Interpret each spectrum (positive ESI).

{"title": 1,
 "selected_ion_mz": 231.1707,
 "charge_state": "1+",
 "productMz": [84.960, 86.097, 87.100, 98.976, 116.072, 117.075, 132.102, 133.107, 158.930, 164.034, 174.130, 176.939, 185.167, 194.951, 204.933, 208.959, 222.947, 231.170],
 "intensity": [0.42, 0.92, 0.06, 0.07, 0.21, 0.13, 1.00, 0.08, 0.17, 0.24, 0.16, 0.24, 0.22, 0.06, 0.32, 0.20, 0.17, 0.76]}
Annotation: Likely formula C11H22N2O3 ([M+H]+, ion C11H23N2O3+). RT = 1.2 min

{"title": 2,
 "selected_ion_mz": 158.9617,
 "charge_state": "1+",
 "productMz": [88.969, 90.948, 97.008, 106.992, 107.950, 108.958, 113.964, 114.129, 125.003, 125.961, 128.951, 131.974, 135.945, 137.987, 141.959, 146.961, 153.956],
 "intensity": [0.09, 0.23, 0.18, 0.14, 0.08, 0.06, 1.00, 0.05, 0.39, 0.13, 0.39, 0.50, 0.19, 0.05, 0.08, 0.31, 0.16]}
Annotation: Likely inorganic or metal-containing ion. RT = 1.2 min

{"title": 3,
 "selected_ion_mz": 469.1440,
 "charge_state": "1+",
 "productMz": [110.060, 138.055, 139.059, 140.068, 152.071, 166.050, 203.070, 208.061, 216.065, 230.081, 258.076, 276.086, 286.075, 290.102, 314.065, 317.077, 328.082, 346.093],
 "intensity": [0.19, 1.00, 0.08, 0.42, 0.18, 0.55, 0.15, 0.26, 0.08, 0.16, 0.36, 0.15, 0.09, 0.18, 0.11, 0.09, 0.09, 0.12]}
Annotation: Low-mass fragments fit 152.071 C8H10NO2+, 138.055 C7H8NO2+, 110.060 C6H8NO+. RT = 1.2 min

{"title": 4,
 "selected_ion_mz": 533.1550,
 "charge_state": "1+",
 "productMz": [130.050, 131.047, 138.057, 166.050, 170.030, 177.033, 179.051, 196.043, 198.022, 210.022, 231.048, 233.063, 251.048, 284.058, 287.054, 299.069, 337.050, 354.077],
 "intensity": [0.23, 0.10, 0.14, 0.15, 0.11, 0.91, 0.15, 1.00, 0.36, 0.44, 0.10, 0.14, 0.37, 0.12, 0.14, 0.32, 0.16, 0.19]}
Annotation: Likely formula C20H28N4O11S ([M+H]+, ion C20H29N4O11S+). RT = 1.2 min.
Peaks:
  337.050 C14H13N2O6S+ (C6H16N2O5 lost)
  299.069 C12H15N2O5S+
  231.048 C13H11O2S+
  210.022 C9H8NO3S+
  198.022 C8H8NO3S+
  196.043 C9H10NO2S+
  179.051 C8H9N3S+•
  170.030 C3H8NO7+
  166.050 C8H8NO3+
  130.050 C5H8NO3+

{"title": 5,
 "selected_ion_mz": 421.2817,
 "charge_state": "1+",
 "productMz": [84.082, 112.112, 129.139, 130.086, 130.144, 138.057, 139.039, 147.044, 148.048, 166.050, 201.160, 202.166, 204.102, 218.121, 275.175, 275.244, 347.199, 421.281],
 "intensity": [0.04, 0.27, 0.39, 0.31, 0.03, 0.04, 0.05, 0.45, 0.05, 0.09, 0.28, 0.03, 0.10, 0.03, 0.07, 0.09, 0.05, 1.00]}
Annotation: Likely formula C22H36N4O4 ([M+H]+, ion C22H37N4O4+). RT = 1.2 min.
Peaks:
  421.281 precursor
  275.244 C13H31N4O2+ (C9H6O2 lost)
  275.175 C16H23N2O2+ (C6H14N2O2 lost)
  204.102 C12H14NO2+
  201.160 C10H21N2O2+
  166.050 C8H8NO3+
  147.044 C9H7O2+
  139.039 C7H7O3+
  130.086 C6H12NO2+
  129.139 C7H17N2+
  112.112 C7H14N+
  84.082 C5H10N+

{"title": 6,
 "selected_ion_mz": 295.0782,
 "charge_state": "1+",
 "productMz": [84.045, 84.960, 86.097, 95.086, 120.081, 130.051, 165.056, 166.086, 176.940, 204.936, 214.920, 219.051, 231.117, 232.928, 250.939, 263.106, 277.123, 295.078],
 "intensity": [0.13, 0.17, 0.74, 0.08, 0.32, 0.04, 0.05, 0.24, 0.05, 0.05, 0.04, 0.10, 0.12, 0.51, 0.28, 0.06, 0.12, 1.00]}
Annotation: Likely inorganic or metal-containing ion. This scan alone may not settle the call. RT = 1.2 min

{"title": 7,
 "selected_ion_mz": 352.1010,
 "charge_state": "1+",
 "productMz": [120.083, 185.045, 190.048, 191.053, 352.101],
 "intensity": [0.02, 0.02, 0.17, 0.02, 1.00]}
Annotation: Likely formula C14H19NO8 ([M+Na]+, ion C14H19NNaO8+). RT = 1.2 min.
Peaks:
  352.101 precursor
  190.048 C8H9NNaO3+ (C6H10O5 lost)
  185.045 C8H9O5+ (C6H10NNaO3 lost)
Candidates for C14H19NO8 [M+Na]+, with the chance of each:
  Lithospermoside, N#CC=C1C=CC(O)C(O)C1OC1OC(CO)C(O)C(O)C1O: 0.10
  other: 0.90

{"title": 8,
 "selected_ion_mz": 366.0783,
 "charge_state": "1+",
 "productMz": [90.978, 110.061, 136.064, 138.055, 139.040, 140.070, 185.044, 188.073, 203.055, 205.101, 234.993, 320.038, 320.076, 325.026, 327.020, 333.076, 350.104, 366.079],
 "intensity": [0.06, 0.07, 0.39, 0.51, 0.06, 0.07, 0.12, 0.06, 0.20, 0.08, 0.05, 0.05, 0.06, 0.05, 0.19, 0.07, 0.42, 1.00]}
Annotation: Low-mass fragments fit 139.040 C7H7O3+, 138.055 C7H8NO2+. RT = 1.2 min

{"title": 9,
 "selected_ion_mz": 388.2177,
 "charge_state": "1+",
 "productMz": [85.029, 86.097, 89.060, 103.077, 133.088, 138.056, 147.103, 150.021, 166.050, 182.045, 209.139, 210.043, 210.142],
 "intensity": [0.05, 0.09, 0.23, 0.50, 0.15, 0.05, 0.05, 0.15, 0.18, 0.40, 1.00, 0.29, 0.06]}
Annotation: The ion is C15H34NO10+. This scan alone may not settle the call. RT = 1.3 min.
Peaks:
  209.139 C9H21O5+ (C6H13NO5 lost)
  182.045 C8H8NO4+
  166.050 C8H8NO3+
  89.060 C4H9O2+
  85.029 C4H5O2+

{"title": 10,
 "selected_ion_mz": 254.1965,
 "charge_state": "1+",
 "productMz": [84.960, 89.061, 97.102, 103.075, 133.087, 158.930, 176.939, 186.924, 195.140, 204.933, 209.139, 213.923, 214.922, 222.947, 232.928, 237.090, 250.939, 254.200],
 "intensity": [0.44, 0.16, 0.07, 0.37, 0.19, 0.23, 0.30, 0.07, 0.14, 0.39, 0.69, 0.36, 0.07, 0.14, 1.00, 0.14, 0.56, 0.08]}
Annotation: Ion formula probably C11H28NO5+. This scan alone may not settle the call. Some main peaks are unassigned, so the spectrum may be mixed. RT = 1.3 min

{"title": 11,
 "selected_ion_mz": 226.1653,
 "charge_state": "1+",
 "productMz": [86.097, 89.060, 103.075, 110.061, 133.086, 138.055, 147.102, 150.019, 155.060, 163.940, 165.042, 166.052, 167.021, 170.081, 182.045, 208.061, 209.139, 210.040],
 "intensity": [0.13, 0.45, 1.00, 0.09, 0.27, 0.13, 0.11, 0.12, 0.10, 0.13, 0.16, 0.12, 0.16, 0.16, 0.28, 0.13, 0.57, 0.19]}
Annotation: [M+NH4]+ of C9H20O5; best candidate, uncertain: COCCOCCOCCOCCO. Likely class: Organooxygen compounds. RT = 1.3 min.
Peaks:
  209.139 C9H21O5+ (NH3 lost)
  147.102 C7H15O3+ (C2H9NO2 lost)
  133.086 C6H13O3+ (C3H11NO2 lost)
  103.075 C5H11O2+ (C4H13NO3 lost)
  89.060 C4H9O2+ (C5H15NO3 lost)
Candidates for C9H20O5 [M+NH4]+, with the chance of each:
  COCCOCCOCCOCCO: 0.63
  other: 0.37

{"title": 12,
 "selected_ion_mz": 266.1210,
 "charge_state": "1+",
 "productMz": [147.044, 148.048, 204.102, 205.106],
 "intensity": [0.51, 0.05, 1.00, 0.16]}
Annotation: Likely formula C14H20NO2S ([M]+, ion C14H20NO2S+). RT = 1.3 min.
Peaks:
  204.102 C12H14NO2+ (C2H6S lost)
  147.044 C9H7O2+ (C5H13NS lost)
Candidates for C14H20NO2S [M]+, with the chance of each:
  C[S+](C)CCCNC(=O)C=Cc1ccc(O)cc1 (in silico): 0.24
  other: 0.76

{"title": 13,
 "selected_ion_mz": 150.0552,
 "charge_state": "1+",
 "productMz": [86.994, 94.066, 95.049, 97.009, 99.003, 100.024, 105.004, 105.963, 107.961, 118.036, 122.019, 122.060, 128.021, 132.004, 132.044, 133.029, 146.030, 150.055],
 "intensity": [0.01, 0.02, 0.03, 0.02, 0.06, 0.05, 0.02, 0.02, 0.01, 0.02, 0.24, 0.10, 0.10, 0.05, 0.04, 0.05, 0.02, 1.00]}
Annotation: Likely formula C8H7NO2 ([M+H]+, ion C8H8NO2+). RT = 1.3 min

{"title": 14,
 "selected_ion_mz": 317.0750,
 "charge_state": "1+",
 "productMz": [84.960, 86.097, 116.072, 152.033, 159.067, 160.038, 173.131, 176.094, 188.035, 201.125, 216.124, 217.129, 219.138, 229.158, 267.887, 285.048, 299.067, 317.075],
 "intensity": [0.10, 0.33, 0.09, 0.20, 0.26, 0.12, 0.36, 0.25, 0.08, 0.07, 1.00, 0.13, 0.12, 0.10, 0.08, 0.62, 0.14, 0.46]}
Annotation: Ion formula probably C13H14N2NaO6+. Another ion of the same compound would help confirm this. RT = 1.3 min

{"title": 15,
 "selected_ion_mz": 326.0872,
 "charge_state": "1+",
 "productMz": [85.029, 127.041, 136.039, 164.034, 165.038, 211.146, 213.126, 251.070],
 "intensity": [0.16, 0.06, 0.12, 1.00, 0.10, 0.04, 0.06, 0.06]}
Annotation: Likely formula C14H15NO8 ([M+H]+, ion C14H16NO8+). This scan alone may not settle the call. RT = 1.3 min.
Peaks:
  164.034 C8H6NO3+ (C6H10O5 lost)
  136.039 C7H6NO2+ (C7H10O6 lost)
  85.029 C4H5O2+

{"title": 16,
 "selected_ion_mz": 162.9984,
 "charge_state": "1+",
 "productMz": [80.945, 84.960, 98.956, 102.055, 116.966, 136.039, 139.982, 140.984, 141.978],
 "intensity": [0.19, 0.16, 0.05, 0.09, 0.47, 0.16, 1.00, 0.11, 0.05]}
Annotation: Likely inorganic or metal-containing ion. RT = 1.3 min

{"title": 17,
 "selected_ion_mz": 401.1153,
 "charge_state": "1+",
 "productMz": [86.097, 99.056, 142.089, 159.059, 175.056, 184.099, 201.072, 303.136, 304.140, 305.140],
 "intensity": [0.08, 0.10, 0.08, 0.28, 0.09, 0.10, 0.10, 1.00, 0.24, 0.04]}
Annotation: [M+H]+ of C13H25N2O8PS; best candidate, uncertain: S-acetylphosphopantotheine, CC(=O)SCCNC(=O)CCNC(=O)C(O)C(C)(C)COP(=O)(O)O. RT = 1.3 min.
Peaks:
  303.136 C13H23N2O4S+ (H3PO4 lost)
  184.099 C12H12N2+•
  159.059 C6H11N2OS+
  99.056 C4H7N2O+
  86.097 C5H12N+
Candidates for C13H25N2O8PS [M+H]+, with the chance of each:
  S-acetylphosphopantotheine, CC(=O)SCCNC(=O)CCNC(=O)C(O)C(C)(C)COP(=O)(O)O: 0.68
  other: 0.32

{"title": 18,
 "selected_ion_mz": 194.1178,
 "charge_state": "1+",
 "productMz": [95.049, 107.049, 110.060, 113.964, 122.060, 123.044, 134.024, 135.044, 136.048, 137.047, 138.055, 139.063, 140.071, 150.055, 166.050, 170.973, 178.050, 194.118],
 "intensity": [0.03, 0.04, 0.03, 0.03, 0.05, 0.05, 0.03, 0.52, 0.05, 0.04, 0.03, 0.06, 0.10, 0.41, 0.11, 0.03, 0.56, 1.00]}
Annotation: The ion is C11H16NO2+. RT = 1.4 min.
Peaks:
  194.118 precursor
  150.055 C8H8NO2+ (C3H8 lost)
  140.071 C7H10NO2+ (C4H6 lost)
  139.063 C7H9NO2+•
  138.055 C7H8NO2+ (C4H8 lost)
  135.044 C8H7O2+ (C3H9N lost)
  123.044 C7H7O2+ (C4H9N lost)
  122.060 C7H8NO+ (C4H8O lost)
  110.060 C6H8NO+ (C5H8O lost)
  107.049 C7H7O+ (C4H9NO lost)
  95.049 C6H7O+ (C5H9NO lost)

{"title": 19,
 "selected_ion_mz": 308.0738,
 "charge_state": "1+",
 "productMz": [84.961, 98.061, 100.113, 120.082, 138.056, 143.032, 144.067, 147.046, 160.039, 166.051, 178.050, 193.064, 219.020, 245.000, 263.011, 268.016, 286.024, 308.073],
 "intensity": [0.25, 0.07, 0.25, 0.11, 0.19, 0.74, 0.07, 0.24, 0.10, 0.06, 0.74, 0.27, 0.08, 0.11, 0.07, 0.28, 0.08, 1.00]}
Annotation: Ion formula probably C15H12F2NO4+. RT = 1.4 min

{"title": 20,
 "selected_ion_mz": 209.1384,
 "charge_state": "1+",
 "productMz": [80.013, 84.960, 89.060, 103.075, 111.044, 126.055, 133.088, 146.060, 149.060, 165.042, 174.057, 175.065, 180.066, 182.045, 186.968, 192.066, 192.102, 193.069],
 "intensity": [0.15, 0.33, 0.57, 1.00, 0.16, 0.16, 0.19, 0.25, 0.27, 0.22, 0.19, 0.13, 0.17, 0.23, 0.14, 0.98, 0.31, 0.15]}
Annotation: [M+H]+ of C9H20O5; best candidate, uncertain: COCCOCCOCCOCCO. Some main peaks are unassigned, so the spectrum may be mixed. RT = 1.4 min

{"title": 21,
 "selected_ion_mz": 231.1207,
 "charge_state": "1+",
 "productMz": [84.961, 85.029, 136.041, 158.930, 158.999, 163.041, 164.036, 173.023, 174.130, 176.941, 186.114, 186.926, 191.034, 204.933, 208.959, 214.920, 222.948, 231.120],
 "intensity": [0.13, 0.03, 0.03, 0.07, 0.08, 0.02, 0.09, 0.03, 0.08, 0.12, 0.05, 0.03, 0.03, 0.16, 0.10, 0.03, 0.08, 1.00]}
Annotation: Not annotated. RT = 1.4 min

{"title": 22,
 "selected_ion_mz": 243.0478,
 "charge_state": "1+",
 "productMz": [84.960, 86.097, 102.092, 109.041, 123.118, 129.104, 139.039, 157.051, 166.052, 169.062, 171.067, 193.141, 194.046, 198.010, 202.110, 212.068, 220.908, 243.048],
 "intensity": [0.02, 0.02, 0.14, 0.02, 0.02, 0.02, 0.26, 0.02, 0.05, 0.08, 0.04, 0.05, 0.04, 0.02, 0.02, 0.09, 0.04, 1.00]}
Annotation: Ion formula probably C8H12NaO7+. Another ion of the same compound would help confirm this. RT = 1.4 min

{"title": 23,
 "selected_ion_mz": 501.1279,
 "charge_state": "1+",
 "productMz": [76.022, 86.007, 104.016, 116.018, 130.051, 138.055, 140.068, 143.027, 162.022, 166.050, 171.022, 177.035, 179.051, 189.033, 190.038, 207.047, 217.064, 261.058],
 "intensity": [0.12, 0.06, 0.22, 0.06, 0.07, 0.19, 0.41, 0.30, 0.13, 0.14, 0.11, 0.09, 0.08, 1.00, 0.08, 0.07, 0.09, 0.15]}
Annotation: Ion formula probably C19H25N4O10S+. RT = 1.4 min.
Peaks:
  261.058 C14H13O3S+
  166.050 C8H8NO3+
  162.022 C5H8NO3S+
  143.027 C5H7N2OS+
  140.068 C5H8N4O+•
  138.055 C7H8NO2+
  104.016 C3H6NOS+
  86.007 C3H4NS+
  76.022 C2H6NS+

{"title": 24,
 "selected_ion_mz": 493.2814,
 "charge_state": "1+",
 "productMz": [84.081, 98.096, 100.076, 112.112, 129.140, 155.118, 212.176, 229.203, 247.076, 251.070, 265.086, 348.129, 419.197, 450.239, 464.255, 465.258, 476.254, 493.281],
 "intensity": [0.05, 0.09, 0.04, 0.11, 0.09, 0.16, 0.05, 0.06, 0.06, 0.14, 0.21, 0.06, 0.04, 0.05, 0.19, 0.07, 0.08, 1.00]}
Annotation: Tentatively O=C1C2c3cc(ccc3OC2c2ccc(O)cc2)C2CC(O)=NCCCN1CCCCNCCCN2 or a related isomer (C28H36N4O4, [M+H]+). RT = 1.4 min.
Peaks:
  493.281 precursor
  476.254 C28H34N3O4+ (NH3 lost)
  464.255 C27H34N3O4+ (CH3N lost)
  450.239 C26H32N3O4+ (C2H5N lost)
  419.197 C25H27N2O4+ (C3H10N2 lost)
  265.086 C17H13O3+
  251.070 C16H11O3+
  247.076 C17H11O2+
  229.203 C11H25N4O+
  212.176 C11H22N3O+
  155.118 C8H15N2O+
  112.112 C7H14N+
  100.076 C5H10NO+
  98.096 C6H12N+
  84.081 C5H10N+
Candidates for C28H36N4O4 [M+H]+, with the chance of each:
  O=C1C2c3cc(ccc3OC2c2ccc(O)cc2)C2CC(O)=NCCCN1CCCCNCCCN2: 0.35
  O=C1CC2NCCCNCCCCN(CCCN1)C(=O)C=Cc1ccc(O)c(c1)Oc1ccc2cc1: 0.12
  O=C1CC2NCCCNCCCCN(CCCN1)C(=O)C1c3c(cccc32)OC1c1ccc(O)cc1: 0.11
  O=C1CC2NCCCCNCCCN(CCCN1)C(=O)C1c3cc2ccc3OC1c1ccc(O)cc1: 0.06
  other: 0.36

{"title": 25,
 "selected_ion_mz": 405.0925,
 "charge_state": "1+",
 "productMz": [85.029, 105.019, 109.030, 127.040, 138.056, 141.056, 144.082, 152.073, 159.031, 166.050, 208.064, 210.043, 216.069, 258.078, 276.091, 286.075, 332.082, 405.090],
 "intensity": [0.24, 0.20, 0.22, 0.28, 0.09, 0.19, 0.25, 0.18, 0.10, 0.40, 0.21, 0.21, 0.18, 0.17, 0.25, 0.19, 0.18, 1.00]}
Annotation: Unassigned. RT = 1.4 min

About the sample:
Source: Zea mays
Mass spectrometer: Q-Exactive
Preparation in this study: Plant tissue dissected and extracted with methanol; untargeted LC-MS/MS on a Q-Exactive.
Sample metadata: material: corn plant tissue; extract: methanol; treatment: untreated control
Study: Corn-Bacillus Interaction V
